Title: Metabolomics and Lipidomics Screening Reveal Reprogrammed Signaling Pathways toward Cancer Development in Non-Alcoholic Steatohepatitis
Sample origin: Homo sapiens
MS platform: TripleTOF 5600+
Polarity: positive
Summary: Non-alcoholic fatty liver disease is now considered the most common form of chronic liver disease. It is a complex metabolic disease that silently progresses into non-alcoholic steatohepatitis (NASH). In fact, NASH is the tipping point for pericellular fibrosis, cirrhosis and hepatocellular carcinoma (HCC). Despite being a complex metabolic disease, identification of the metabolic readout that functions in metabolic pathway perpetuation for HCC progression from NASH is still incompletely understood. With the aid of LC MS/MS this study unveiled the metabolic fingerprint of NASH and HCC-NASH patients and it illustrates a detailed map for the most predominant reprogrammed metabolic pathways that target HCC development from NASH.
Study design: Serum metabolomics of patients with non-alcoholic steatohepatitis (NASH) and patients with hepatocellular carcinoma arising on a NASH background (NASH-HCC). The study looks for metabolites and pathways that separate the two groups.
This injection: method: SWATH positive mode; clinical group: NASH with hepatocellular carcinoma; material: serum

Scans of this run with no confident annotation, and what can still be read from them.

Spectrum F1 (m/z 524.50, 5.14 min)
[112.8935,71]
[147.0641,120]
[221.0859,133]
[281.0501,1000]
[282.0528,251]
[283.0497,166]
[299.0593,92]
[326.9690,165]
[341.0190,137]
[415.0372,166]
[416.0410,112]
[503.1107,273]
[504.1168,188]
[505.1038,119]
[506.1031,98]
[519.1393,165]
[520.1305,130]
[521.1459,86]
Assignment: Likely siloxane background ion. Estimated probability 0.95.

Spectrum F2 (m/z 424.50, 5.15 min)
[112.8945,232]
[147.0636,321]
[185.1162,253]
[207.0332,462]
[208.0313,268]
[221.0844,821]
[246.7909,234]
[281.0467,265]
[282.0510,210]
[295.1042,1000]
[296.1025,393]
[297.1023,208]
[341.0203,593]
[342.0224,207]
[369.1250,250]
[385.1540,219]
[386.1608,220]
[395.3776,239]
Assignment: Likely siloxane background ion. Estimated probability 0.95.

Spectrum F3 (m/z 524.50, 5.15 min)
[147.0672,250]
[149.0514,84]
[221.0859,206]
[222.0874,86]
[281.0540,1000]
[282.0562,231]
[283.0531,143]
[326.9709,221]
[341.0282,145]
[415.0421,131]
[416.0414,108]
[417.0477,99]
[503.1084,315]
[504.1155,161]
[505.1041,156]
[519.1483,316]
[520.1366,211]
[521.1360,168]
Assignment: Likely siloxane background ion. Estimated probability 0.95.

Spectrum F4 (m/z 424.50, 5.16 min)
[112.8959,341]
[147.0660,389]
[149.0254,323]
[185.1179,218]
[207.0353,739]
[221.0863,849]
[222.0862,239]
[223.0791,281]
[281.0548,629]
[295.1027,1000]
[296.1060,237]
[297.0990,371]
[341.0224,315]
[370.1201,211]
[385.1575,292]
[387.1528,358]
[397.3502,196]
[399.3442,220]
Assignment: Likely siloxane background ion. Estimated probability 0.95.

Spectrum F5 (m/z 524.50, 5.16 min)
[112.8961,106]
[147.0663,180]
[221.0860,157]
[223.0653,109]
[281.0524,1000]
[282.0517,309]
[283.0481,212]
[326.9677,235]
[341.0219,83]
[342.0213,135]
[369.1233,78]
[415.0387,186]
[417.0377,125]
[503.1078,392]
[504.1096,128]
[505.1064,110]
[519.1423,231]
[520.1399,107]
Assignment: Likely siloxane background ion. Estimated probability 0.95.

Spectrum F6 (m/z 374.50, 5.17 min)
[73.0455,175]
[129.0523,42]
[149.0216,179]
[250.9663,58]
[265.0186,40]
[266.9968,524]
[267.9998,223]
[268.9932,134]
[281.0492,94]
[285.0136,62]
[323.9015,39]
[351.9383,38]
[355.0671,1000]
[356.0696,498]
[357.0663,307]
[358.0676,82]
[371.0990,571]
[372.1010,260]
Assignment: Likely siloxane background ion. Estimated probability 0.95.

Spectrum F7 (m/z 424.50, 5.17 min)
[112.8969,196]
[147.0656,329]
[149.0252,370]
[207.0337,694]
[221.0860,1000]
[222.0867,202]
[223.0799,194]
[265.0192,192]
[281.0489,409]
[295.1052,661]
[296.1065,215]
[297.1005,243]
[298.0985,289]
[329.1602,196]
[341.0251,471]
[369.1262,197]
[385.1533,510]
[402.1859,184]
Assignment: Likely siloxane background ion. Estimated probability 0.95.

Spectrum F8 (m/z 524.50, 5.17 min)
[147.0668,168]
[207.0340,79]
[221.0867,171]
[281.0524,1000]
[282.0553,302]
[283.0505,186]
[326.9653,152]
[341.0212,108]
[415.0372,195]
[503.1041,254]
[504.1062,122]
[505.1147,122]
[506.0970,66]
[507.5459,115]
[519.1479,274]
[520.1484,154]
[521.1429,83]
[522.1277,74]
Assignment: Likely siloxane background ion. Estimated probability 0.95.

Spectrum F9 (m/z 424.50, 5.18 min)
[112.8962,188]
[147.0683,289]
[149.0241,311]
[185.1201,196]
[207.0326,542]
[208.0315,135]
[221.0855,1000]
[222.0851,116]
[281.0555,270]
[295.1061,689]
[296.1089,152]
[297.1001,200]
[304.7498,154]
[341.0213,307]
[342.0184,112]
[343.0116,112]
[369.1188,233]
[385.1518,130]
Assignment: Likely siloxane background ion. Estimated probability 0.95.

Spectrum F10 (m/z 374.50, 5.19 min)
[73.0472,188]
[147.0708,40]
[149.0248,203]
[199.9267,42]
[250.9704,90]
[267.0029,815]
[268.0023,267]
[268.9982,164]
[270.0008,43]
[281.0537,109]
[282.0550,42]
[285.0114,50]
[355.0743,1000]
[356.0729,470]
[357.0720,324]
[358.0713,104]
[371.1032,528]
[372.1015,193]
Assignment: Likely siloxane background ion. Estimated probability 0.95.

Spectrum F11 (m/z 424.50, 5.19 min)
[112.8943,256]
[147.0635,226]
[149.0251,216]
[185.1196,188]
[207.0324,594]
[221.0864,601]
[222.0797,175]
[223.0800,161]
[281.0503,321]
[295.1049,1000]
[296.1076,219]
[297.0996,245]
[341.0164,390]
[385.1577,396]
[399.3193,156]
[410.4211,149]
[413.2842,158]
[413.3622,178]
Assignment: Likely siloxane background ion. Estimated probability 0.95.

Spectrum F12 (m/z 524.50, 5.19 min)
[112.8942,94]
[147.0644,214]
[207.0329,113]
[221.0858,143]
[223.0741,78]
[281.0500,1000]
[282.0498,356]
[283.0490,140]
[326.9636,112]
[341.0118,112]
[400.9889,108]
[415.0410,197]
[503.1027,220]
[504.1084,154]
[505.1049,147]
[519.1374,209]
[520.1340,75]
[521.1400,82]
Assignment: Likely siloxane background ion. Estimated probability 0.95.

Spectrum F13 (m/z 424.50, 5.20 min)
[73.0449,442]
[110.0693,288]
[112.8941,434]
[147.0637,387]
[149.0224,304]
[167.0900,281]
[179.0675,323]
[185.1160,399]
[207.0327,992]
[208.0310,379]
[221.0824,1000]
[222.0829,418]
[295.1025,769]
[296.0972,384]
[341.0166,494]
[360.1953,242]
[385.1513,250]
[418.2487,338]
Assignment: Likely siloxane background ion. This scan alone may not settle the call. Estimated probability 0.93.

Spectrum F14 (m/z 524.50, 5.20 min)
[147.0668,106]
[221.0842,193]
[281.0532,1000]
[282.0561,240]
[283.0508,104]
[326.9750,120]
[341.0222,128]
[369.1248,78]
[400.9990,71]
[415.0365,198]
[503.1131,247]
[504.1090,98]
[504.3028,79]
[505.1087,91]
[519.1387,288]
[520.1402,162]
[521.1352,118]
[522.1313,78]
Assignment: Likely siloxane background ion. Estimated probability 0.95.

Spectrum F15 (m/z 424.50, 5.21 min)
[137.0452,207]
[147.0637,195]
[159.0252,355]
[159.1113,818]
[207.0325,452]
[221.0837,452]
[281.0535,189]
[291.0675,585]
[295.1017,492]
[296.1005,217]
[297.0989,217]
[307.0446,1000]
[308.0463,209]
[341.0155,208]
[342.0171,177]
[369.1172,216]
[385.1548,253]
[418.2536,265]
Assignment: Likely siloxane background ion. This scan alone may not settle the call. Estimated probability 0.93.

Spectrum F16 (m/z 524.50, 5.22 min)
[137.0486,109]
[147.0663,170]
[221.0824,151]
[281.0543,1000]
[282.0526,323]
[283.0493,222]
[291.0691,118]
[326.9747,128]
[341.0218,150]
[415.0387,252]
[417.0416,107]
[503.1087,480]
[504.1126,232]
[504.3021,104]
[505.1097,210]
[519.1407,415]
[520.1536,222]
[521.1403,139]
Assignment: Likely siloxane background ion. Estimated probability 0.95.

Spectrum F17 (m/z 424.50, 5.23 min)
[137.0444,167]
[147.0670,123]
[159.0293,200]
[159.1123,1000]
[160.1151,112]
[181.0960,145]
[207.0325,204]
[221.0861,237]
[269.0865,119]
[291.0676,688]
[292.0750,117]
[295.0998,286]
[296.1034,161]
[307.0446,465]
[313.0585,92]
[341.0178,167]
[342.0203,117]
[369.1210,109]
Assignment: Likely siloxane background ion. This scan alone may not settle the call. Estimated probability 0.93.

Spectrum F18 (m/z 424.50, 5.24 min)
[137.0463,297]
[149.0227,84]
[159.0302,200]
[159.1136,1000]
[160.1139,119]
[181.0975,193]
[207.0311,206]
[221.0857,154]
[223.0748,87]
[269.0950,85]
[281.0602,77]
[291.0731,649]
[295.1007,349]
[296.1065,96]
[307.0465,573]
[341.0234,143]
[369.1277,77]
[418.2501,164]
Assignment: Likely siloxane background ion. This scan alone may not settle the call. Estimated probability 0.93.

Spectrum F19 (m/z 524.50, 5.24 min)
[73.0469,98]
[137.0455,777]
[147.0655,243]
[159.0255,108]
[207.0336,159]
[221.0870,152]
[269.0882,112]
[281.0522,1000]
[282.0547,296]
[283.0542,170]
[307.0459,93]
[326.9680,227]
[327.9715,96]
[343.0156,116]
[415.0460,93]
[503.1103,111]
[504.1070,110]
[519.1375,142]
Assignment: Likely siloxane background ion. This scan alone may not settle the call. Estimated probability 0.93.

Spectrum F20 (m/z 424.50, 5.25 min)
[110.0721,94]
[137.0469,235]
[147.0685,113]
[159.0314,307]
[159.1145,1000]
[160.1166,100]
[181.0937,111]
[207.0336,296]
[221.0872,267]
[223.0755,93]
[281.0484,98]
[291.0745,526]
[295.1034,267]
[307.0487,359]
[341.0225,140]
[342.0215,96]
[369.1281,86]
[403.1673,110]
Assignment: Likely siloxane background ion. This scan alone may not settle the call. Estimated probability 0.93.

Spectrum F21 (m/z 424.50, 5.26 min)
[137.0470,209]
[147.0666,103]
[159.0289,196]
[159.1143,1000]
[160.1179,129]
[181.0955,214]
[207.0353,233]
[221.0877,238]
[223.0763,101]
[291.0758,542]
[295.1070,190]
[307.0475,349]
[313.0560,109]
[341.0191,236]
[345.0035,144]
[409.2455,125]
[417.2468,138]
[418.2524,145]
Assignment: Likely siloxane background ion. This scan alone may not settle the call. Estimated probability 0.93.

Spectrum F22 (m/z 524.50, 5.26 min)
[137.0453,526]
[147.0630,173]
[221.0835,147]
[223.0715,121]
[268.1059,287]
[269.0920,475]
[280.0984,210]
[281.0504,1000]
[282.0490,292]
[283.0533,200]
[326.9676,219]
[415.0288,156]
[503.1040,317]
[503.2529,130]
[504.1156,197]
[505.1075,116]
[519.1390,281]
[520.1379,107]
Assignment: Likely siloxane background ion. Estimated probability 0.95.

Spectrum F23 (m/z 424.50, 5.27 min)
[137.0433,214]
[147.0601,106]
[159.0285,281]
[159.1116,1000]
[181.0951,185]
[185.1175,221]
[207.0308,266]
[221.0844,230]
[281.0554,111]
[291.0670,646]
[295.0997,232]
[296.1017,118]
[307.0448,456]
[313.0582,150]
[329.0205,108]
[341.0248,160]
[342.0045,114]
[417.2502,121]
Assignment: Likely siloxane background ion. This scan alone may not settle the call. Estimated probability 0.93.

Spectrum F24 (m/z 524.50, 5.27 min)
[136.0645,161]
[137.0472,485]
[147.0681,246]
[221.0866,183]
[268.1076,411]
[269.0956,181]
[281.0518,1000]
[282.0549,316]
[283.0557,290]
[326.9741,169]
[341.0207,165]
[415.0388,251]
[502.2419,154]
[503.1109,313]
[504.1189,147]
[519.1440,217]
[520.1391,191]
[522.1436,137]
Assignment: Likely siloxane background ion. This scan alone may not settle the call. Estimated probability 0.93.

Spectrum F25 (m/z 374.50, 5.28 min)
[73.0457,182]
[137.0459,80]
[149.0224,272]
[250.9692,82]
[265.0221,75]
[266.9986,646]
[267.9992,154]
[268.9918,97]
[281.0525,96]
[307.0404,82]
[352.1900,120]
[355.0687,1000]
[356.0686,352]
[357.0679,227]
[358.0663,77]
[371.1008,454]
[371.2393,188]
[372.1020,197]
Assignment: Likely siloxane background ion. Estimated probability 0.95.
